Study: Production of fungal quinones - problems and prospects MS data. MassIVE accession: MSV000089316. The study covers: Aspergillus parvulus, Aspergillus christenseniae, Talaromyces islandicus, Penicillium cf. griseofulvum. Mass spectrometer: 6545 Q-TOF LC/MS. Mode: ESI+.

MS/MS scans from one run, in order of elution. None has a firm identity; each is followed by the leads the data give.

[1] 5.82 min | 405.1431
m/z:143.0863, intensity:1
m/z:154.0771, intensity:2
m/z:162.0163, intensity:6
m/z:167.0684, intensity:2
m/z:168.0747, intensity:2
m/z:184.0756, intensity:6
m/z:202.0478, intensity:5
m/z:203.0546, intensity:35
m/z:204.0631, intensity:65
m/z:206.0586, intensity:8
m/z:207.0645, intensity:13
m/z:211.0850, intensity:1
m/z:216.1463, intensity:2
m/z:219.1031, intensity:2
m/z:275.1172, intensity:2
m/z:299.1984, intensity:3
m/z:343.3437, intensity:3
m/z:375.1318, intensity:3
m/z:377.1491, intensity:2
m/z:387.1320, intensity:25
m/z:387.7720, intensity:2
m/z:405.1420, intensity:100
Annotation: Formula candidates: C21H22N2NaO5+ (86% of fragment height).

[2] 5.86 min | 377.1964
m/z:53.0375, intensity:36, label:C4H5+
m/z:67.0530, intensity:30, label:C5H7+
m/z:69.0315, intensity:20
m/z:79.0536, intensity:32, label:C6H7+
m/z:81.0699, intensity:39, label:C6H9+
m/z:83.0485, intensity:100, label:C5H7O+
m/z:95.0495, intensity:26, label:C6H7O+
m/z:103.0767, intensity:25
m/z:105.0687, intensity:40, label:C8H9+
m/z:107.0845, intensity:15, label:C8H11+
m/z:117.0695, intensity:15, label:C9H9+
m/z:121.0639, intensity:57, label:C8H9O+
m/z:129.0697, intensity:23, label:C10H9+
m/z:131.0847, intensity:22, label:C10H11+
m/z:138.0673, intensity:37, label:C8H10O2+•
m/z:139.0384, intensity:33, label:C7H7O3+
m/z:141.0529, intensity:15
m/z:141.0694, intensity:13, label:C11H9+
m/z:145.0630, intensity:39
m/z:146.0748, intensity:23
m/z:150.0667, intensity:12, label:C9H10O2+•
m/z:154.0772, intensity:36, label:C12H10+•
m/z:157.0774, intensity:13
m/z:169.0307, intensity:16
m/z:173.0910, intensity:18
m/z:179.0703, intensity:27, label:C10H11O3+
m/z:180.0788, intensity:19, label:C10H12O3+•
m/z:215.0710, intensity:20, label:C13H11O3+
Annotation: Likely formula C21H28O6 ([M+H]+, ion C21H29O6+). Confidence 0.77.

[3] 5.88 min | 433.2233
m/z:95.0493, intensity:3, label:C6H7O+
m/z:124.9307, intensity:5
m/z:125.0587, intensity:7, label:C7H9O2+
m/z:125.0942, intensity:5
m/z:131.0848, intensity:4, label:C10H11+
m/z:149.0952, intensity:8, label:C10H13O+
m/z:153.0543, intensity:7, label:C8H9O3+
m/z:169.0983, intensity:4
m/z:181.0872, intensity:5
m/z:185.0972, intensity:4
m/z:187.0746, intensity:5, label:C12H11O2+
m/z:187.1117, intensity:5, label:C13H15O+
m/z:193.0838, intensity:3
m/z:205.0862, intensity:12, label:C12H13O3+
m/z:213.0913, intensity:4, label:C14H13O2+
m/z:217.1229, intensity:5, label:C14H17O2+
m/z:219.1034, intensity:4
m/z:229.1241, intensity:5
m/z:231.1020, intensity:12, label:C14H15O3+
m/z:245.1167, intensity:31, label:C15H17O3+
m/z:262.1107, intensity:4
m/z:273.1119, intensity:38, label:C16H17O4+
m/z:275.1297, intensity:5
m/z:280.1107, intensity:5
m/z:291.1239, intensity:8, label:C16H19O5+
m/z:313.1455, intensity:16
m/z:331.1544, intensity:6, label:C19H23O5+
m/z:433.2215, intensity:100, label:precursor
Annotation: Ion formula probably C24H33O7+. Confidence 0.53.

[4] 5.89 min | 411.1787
m/z:125.0236, intensity:7, label:C6H5O3+
m/z:186.2203, intensity:5
m/z:187.2263, intensity:3
m/z:187.8557, intensity:2
m/z:188.2276, intensity:10
m/z:214.0612, intensity:3, label:C13H10O3+•
m/z:215.1818, intensity:1
m/z:297.1061, intensity:1
m/z:309.1096, intensity:13
m/z:323.1264, intensity:13
m/z:323.2916, intensity:1
m/z:334.2772, intensity:2
m/z:392.1065, intensity:3
m/z:396.1548, intensity:1, label:C21H25NaO6+•
m/z:411.1771, intensity:100, label:precursor
Annotation: Ion formula probably C22H28NaO6+. Confidence 0.69.

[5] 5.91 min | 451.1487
m/z:142.0859, intensity:3
m/z:165.0151, intensity:2
m/z:291.1077, intensity:7, label:C16H16N2NaO2+
m/z:309.1215, intensity:100
m/z:331.1390, intensity:2
m/z:351.1313, intensity:6
m/z:419.1220, intensity:33, label:C21H20N2NaO6+ (CH4O lost)
m/z:451.1479, intensity:26, label:precursor
Annotation: Ion formula probably C22H24N2NaO7+. Confidence 0.77.

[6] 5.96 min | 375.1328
m/z:121.0633, intensity:100, label:C8H9O+
m/z:201.0541, intensity:25, label:C12H9O3+
m/z:209.1861, intensity:23
m/z:263.1163, intensity:23
m/z:286.6956, intensity:5
m/z:356.8173, intensity:12
m/z:357.1185, intensity:45, label:C20H18N2NaO3+ (H2O lost)
m/z:375.1308, intensity:20, label:precursor
Annotation: Likely formula C20H20N2O4 ([M+Na]+, ion C20H20N2NaO4+). This ion alone may not settle the call. Confidence 0.89.

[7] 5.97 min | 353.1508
m/z:72.0802, intensity:7, label:C4H10N+
m/z:83.0493, intensity:6, label:C5H7O+
m/z:92.0506, intensity:7
m/z:97.0279, intensity:9, label:C5H5O2+
m/z:98.0592, intensity:6, label:C5H8NO+
m/z:99.0431, intensity:9, label:C5H7O2+
m/z:128.0477, intensity:8
m/z:132.0797, intensity:6, label:C9H10N+
m/z:136.0762, intensity:8, label:C8H10NO+
m/z:142.0485, intensity:8, label:C6H8NO3+
m/z:144.0808, intensity:8, label:C10H10N+
m/z:146.0595, intensity:100, label:C9H8NO+
m/z:148.0755, intensity:32, label:C9H10NO+
m/z:155.0483, intensity:10, label:C11H7O+
m/z:157.0640, intensity:8, label:C11H9O+
m/z:158.0579, intensity:16
m/z:162.0894, intensity:11
m/z:170.0603, intensity:14, label:C11H8NO+
m/z:170.0973, intensity:15
m/z:182.0793, intensity:13, label:C9H12NO3+
m/z:184.0752, intensity:7, label:C12H10NO+
m/z:190.0843, intensity:21, label:C11H12NO2+
m/z:192.0669, intensity:6
m/z:212.1059, intensity:30, label:C14H14NO+
m/z:233.1079, intensity:11, label:C16H13N2+
m/z:246.1256, intensity:7, label:C18H16N+
m/z:318.1128, intensity:11, label:C20H16NO3+ (H2O + NH3 lost)
m/z:335.1395, intensity:11, label:C20H19N2O3+ (H2O lost)
Annotation: Ion formula probably C20H21N2O4+. Confidence 0.55.

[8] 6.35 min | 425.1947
m/z:132.0556, intensity:2
m/z:162.0295, intensity:6
m/z:176.0449, intensity:5
m/z:184.0760, intensity:2
m/z:228.0758, intensity:3
m/z:229.0827, intensity:3, label:C12H14NaO3+
m/z:230.0541, intensity:4
m/z:231.0591, intensity:2
m/z:239.0704, intensity:13, label:C15H11O3+
m/z:293.1167, intensity:1
m/z:294.1239, intensity:3
m/z:309.1104, intensity:2
m/z:322.1195, intensity:4
m/z:322.8954, intensity:2
m/z:323.1261, intensity:70
m/z:324.1323, intensity:2
m/z:337.1029, intensity:3
m/z:337.1415, intensity:2
m/z:367.1679, intensity:3
m/z:379.1907, intensity:3
m/z:407.1826, intensity:2
m/z:425.1945, intensity:100, label:precursor
Annotation: [M+Na]+ of C23H30O6; probably Citreoviridin, COc1cc(=O)oc(C=CC=CC=CC(C)=CC2(C)OC(C)C(C)(O)C2O)c1C or a near isomer. This ion alone may not settle the call. Confidence 0.82.

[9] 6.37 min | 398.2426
m/z:57.0687, intensity:52, label:C4H9+
m/z:60.0439, intensity:47, label:C2H6NO+
m/z:68.9960, intensity:7, label:C3HO2+
m/z:109.0665, intensity:8
m/z:135.0442, intensity:34, label:C8H7O2+
m/z:135.0672, intensity:2
m/z:140.9824, intensity:26
m/z:154.0634, intensity:27
m/z:170.0883, intensity:41, label:C5H13N3NaO2+
m/z:184.0990, intensity:7, label:C12H12N2+•
m/z:189.0753, intensity:36, label:C9H12NNaO2+•
m/z:210.0913, intensity:38, label:C14H12NO+
m/z:249.8383, intensity:8
m/z:299.1273, intensity:2
m/z:345.1248, intensity:8
m/z:398.2385, intensity:100, label:precursor
Annotation: Tentatively CC(C)(C)C(=O)Nc1cc(NC(=O)C(C)(C)C)cc(NC(=O)C(C)(C)C)c1 (C21H33N3O3, [M+Na]+). This ion alone may not settle the call. Confidence 0.57.

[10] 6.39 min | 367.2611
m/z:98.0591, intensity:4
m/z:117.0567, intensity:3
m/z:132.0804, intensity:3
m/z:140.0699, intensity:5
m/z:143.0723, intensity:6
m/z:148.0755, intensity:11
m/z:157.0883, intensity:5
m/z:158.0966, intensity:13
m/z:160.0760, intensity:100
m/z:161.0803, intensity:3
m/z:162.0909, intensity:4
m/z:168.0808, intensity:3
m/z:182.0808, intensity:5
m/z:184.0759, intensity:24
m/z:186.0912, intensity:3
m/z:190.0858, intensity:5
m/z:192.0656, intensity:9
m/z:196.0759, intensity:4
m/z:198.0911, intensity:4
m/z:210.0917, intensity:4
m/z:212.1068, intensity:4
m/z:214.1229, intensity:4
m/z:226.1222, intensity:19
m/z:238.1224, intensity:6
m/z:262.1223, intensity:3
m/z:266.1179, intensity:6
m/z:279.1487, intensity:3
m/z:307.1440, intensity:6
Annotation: Small ions: 158.0966 C11H12N+. Formula candidates: C20H35N2O4+ (70% of fragment height).

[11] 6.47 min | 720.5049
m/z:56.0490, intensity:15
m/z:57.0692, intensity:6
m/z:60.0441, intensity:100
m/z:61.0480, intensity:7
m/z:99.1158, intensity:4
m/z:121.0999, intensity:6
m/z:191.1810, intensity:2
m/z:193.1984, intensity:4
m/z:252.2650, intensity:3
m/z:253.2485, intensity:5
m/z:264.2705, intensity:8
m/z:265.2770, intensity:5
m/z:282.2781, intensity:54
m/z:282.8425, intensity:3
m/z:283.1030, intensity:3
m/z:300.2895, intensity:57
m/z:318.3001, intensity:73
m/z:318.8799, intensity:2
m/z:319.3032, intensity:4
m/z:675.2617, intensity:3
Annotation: Small ions: 60.0441 C2H6NO+, 57.0692 C4H9+, 56.0490 C3H6N+. Formula candidates: C41H70NO9+ (71% of fragment height).

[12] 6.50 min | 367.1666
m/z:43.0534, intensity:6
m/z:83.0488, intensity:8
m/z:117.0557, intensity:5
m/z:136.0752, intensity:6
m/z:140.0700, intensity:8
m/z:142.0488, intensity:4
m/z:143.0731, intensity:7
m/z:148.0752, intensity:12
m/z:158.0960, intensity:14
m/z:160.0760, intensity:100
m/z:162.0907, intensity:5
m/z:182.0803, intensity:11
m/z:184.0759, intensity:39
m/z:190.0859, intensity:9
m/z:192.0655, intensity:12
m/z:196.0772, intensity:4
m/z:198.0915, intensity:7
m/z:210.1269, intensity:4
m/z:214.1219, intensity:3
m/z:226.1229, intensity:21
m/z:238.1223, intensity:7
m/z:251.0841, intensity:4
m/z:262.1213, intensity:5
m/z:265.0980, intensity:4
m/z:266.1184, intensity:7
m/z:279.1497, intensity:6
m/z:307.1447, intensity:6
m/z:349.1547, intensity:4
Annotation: Formula candidates: C21H23N2O4+ (100% of fragment height). If right, neutral C21H22N2O4, [M+H]+. Assuming C21H23N2O4+: fragments: 307.1447 C19H19N2O2+, 279.1497 C18H19N2O+, 266.1184 C17H16NO2+, 262.1213 C18H16NO+, 238.1223 C16H16NO+, 226.1229 C15H16NO+, 198.0915 C13H12NO+, 192.0655 C10H10NO3+, 190.0859 C11H12NO2+, 184.0759 C12H10NO+, 182.0803 C9H12NO3+, 162.0907 C10H12NO+, 160.0760 C10H10NO+, 158.0960 C11H12N+, 148.0752 C9H10NO+, 142.0488 C6H8NO3+, 140.0700 C7H10NO2+, 136.0752 C8H10NO+, 83.0488 C5H7O+, 43.0534 C3H7+.

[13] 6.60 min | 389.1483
m/z:88.0405, intensity:7
m/z:137.0624, intensity:2
m/z:160.0757, intensity:6, label:C10H10NO+
m/z:162.0144, intensity:6, label:C6H5NNaO3+
m/z:178.9874, intensity:11
m/z:182.0555, intensity:16
m/z:187.0579, intensity:10
m/z:192.0853, intensity:8
m/z:193.0719, intensity:4, label:C11H10N2Na+
m/z:204.0609, intensity:8
m/z:224.0221, intensity:8
m/z:226.1223, intensity:37, label:C15H16NO+
m/z:228.1366, intensity:7
m/z:263.3008, intensity:6
m/z:273.0977, intensity:15, label:C16H14N2NaO+
m/z:275.1177, intensity:4, label:C18H15N2O+
m/z:329.8124, intensity:9
m/z:346.1383, intensity:6, label:C20H21NNaO3+ (HNCO lost)
m/z:347.1381, intensity:17
m/z:347.8127, intensity:11
m/z:371.1322, intensity:8
m/z:389.1452, intensity:100, label:precursor
Annotation: Ion formula probably C21H22N2NaO4+. This ion alone may not settle the call. Confidence 0.57.

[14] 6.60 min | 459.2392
m/z:43.0168, intensity:43, label:C2H3O+
m/z:57.0335, intensity:27, label:C3H5O+
m/z:68.9966, intensity:34, label:C3HO2+
m/z:69.0325, intensity:32, label:C4H5O+
m/z:79.0536, intensity:45, label:C6H7+
m/z:83.0117, intensity:20, label:C4H3O2+
m/z:85.0284, intensity:29, label:C4H5O2+
m/z:91.0546, intensity:22, label:C7H7+
m/z:93.0690, intensity:22, label:C7H9+
m/z:95.0485, intensity:30, label:C6H7O+
m/z:105.0688, intensity:27, label:C8H9+
m/z:107.0484, intensity:23, label:C7H7O+
m/z:111.0067, intensity:100, label:C5H3O3+
m/z:111.0792, intensity:22, label:C7H11O+
m/z:117.0694, intensity:19, label:C9H9+
m/z:121.0633, intensity:24, label:C8H9O+
m/z:125.0964, intensity:33, label:C8H13O+
m/z:133.0636, intensity:27, label:C9H9O+
m/z:135.0437, intensity:30, label:C8H7O2+
m/z:145.0637, intensity:21, label:C10H9O+
m/z:147.0430, intensity:69, label:C9H7O2+
m/z:147.0802, intensity:23, label:C10H11O+
m/z:161.0591, intensity:74, label:C10H9O2+
m/z:161.0964, intensity:26, label:C11H13O+
m/z:165.0544, intensity:35, label:C9H9O3+
m/z:175.0746, intensity:27, label:C11H11O2+
m/z:189.0543, intensity:18, label:C11H9O3+
m/z:191.0692, intensity:19, label:C11H11O3+
Annotation: Ion formula probably C26H35O7+. Confidence 0.89.

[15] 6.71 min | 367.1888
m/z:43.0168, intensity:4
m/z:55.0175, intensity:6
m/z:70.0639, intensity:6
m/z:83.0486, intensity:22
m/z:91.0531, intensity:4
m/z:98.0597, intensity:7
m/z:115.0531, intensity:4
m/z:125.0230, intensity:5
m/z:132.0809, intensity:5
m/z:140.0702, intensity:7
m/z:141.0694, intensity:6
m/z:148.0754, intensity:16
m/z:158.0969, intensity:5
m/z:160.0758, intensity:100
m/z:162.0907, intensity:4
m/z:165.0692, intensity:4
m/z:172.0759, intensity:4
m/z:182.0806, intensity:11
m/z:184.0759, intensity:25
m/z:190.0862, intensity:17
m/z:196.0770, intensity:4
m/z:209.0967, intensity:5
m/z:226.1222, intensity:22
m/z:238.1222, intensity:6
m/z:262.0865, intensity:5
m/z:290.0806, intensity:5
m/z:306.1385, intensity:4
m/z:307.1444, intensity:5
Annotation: Small ions: 141.0694 C11H9+, 132.0809 C9H10N+, 70.0639 C4H8N+, 55.0175 C3H3O+. Formula candidates: C18H27N2O6+ (90% of fragment height).

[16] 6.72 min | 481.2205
m/z:148.9720, intensity:3
m/z:271.0576, intensity:6
m/z:285.0735, intensity:12
m/z:339.1244, intensity:4
m/z:384.8456, intensity:3
m/z:413.1567, intensity:100, label:C21H26NaO7+ (C5H8 lost)
m/z:481.2185, intensity:84, label:precursor
Annotation: Ion formula probably C26H34NaO7+. This ion alone may not settle the call. Confidence 0.75.

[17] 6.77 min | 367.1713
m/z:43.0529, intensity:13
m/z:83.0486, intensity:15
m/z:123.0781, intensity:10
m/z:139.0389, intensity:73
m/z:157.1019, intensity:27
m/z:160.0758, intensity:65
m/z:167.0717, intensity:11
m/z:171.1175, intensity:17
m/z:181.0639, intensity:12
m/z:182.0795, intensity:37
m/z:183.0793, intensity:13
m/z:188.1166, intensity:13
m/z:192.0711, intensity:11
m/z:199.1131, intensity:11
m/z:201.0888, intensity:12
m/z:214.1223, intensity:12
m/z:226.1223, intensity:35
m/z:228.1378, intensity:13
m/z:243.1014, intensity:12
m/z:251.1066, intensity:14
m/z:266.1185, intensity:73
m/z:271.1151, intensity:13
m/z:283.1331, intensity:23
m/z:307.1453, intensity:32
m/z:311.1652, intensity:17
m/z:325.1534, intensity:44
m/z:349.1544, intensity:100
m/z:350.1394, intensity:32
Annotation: Small ions: 171.1175 C13H15+, 43.0529 C3H7+.

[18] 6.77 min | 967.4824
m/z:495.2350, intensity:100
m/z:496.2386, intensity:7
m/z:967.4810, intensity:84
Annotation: Likely formula C27H36O7 ([2M+Na]+, ion C54H72NaO14+). This ion alone may not settle the call. Confidence 0.84.

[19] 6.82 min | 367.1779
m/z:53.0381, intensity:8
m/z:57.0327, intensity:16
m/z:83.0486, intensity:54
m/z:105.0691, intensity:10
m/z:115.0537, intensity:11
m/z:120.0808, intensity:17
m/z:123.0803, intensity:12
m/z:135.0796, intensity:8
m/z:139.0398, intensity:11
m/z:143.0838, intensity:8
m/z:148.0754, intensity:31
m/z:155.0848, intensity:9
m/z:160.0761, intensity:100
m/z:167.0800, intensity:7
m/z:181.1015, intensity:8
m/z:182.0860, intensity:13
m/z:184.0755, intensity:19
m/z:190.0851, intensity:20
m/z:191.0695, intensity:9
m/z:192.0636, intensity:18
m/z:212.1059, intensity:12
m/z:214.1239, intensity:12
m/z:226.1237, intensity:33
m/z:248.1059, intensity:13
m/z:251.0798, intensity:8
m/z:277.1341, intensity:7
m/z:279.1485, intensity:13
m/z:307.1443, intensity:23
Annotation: Small ions: 155.0848 C12H11+, 120.0808 C8H10N+, 115.0537 C9H7+, 105.0691 C8H9+, 57.0327 C3H5O+, 53.0381 C4H5+. Possible markers: 120.0808 (phenylalanine immonium).
